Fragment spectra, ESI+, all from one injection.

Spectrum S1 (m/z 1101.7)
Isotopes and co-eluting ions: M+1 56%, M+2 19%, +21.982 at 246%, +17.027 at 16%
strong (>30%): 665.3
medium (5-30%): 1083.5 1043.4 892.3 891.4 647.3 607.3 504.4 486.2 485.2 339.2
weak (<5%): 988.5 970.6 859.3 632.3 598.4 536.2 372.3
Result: [M+H]+ of C60H92N8O11; a weak lead is Aureobasidin A, CCC(C)C1NC(=O)C2CCCN2C(=O)C(Cc2ccccc2)N(C)C(=O)C(Cc2ccccc2)NC(=O)C(C(C)C)N(C)C(=O)C(C(C)CC)OC(=O)C(C(C)(C)O)N(C)C(=O)C(CC(C)C)NC(=O)C(C(C)C)N(C)C1=O or something close to it. A better scan would help confirm this. It comes off at 4.1 min. Collision energy 35.
Candidates for C60H92N8O11 [M+H]+, with the chance of each: Aureobasidin A, CCC(C)C1NC(=O)C2CCCN2C(=O)C(Cc2ccccc2)N(C)C(=O)C(Cc2ccccc2)NC(=O)C(C(C)C)N(C)C(=O)C(C(C)CC)OC(=O)C(C(C)(C)O)N(C)C(=O)C(CC(C)C)NC(=O)C(C(C)C)N(C)C1=O: 52% | CCC(C)C1OC(=O)C(C(C)(C)O)N(C)C(=O)C(CC(C)C)NC(=O)C(C(C)C)N(C)C(=O)C(CC(C)C)NC(=O)C2CCCN2C(=O)C(Cc2ccccc2)N(C)C(=O)C(Cc2ccccc2)NC(=O)C(C(C)C)N(C)C1=O: 3% | none of these: 45%

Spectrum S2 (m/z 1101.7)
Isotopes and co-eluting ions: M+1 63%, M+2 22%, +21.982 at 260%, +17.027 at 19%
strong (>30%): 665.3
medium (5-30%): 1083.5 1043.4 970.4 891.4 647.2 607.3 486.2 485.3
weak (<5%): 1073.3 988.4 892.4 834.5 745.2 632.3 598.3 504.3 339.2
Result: [M+H]+ of C60H92N8O11; a weak lead is Aureobasidin A, CCC(C)C1NC(=O)C2CCCN2C(=O)C(Cc2ccccc2)N(C)C(=O)C(Cc2ccccc2)NC(=O)C(C(C)C)N(C)C(=O)C(C(C)CC)OC(=O)C(C(C)(C)O)N(C)C(=O)C(CC(C)C)NC(=O)C(C(C)C)N(C)C1=O or something close to it. A better scan would help confirm this. It comes off at 4.1 min. Collision energy 35.
Candidates for C60H92N8O11 [M+H]+, with the chance of each: Aureobasidin A, CCC(C)C1NC(=O)C2CCCN2C(=O)C(Cc2ccccc2)N(C)C(=O)C(Cc2ccccc2)NC(=O)C(C(C)C)N(C)C(=O)C(C(C)CC)OC(=O)C(C(C)(C)O)N(C)C(=O)C(CC(C)C)NC(=O)C(C(C)C)N(C)C1=O: 52% | CCC(C)C1OC(=O)C(C(C)(C)O)N(C)C(=O)C(CC(C)C)NC(=O)C(C(C)C)N(C)C(=O)C(CC(C)C)NC(=O)C2CCCN2C(=O)C(Cc2ccccc2)N(C)C(=O)C(Cc2ccccc2)NC(=O)C(C(C)C)N(C)C1=O: 3% | none of these: 45%

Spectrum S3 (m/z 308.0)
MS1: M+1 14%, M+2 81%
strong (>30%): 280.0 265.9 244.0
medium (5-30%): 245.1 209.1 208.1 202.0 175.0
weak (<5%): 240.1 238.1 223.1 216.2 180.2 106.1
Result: Reads as inorganic or metal-containing ion. A better scan would help confirm this. It comes off at 4.1 min. Collision energy 35.

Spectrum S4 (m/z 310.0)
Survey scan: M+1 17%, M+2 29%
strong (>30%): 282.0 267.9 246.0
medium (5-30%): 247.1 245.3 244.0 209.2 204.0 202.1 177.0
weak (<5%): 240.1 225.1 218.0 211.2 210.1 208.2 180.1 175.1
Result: Reads as inorganic or metal-containing ion. A better scan would help confirm this. It comes off at 4.1 min. Collision energy 35.

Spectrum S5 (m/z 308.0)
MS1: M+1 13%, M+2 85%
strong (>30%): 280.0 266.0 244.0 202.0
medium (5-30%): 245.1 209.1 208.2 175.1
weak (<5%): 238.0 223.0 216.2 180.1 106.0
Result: Reads as inorganic or metal-containing ion. A better scan would help confirm this. It comes off at 4.1 min. Collision energy 35.

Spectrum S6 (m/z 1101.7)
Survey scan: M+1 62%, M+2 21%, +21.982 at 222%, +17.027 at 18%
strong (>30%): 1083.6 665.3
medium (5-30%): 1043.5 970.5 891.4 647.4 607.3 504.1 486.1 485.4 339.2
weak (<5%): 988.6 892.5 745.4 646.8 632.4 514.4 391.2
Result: [M+H]+ of C60H92N8O11; a weak lead is Aureobasidin A, CCC(C)C1NC(=O)C2CCCN2C(=O)C(Cc2ccccc2)N(C)C(=O)C(Cc2ccccc2)NC(=O)C(C(C)C)N(C)C(=O)C(C(C)CC)OC(=O)C(C(C)(C)O)N(C)C(=O)C(CC(C)C)NC(=O)C(C(C)C)N(C)C1=O or something close to it. A better scan would help confirm this. It comes off at 4.2 min. Collision energy 35.
Candidates for C60H92N8O11 [M+H]+, with the chance of each: Aureobasidin A, CCC(C)C1NC(=O)C2CCCN2C(=O)C(Cc2ccccc2)N(C)C(=O)C(Cc2ccccc2)NC(=O)C(C(C)C)N(C)C(=O)C(C(C)CC)OC(=O)C(C(C)(C)O)N(C)C(=O)C(CC(C)C)NC(=O)C(C(C)C)N(C)C1=O: 52% | CCC(C)C1OC(=O)C(C(C)(C)O)N(C)C(=O)C(CC(C)C)NC(=O)C(C(C)C)N(C)C(=O)C(CC(C)C)NC(=O)C2CCCN2C(=O)C(Cc2ccccc2)N(C)C(=O)C(Cc2ccccc2)NC(=O)C(C(C)C)N(C)C1=O: 3% | none of these: 45%

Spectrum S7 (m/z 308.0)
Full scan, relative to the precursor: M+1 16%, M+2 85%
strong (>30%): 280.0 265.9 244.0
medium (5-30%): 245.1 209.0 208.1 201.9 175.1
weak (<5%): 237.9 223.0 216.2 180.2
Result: Reads as inorganic or metal-containing ion. A better scan would help confirm this. It comes off at 4.2 min. Collision energy 35.

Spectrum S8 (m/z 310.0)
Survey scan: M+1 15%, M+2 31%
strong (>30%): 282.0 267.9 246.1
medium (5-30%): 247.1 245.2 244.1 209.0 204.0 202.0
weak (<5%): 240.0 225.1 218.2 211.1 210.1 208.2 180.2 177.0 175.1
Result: Reads as inorganic or metal-containing ion. A better scan would help confirm this. It comes off at 4.1 min. Collision energy 35.

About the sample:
Species named by the depositors: Brassica oleracea var. capitata
MS platform: LTQ-FT (Thermo Fisher Scientific)
This injection: organism: Brassica oleracea var. capitata; cultivar: T-767; tissue: leaf
Study: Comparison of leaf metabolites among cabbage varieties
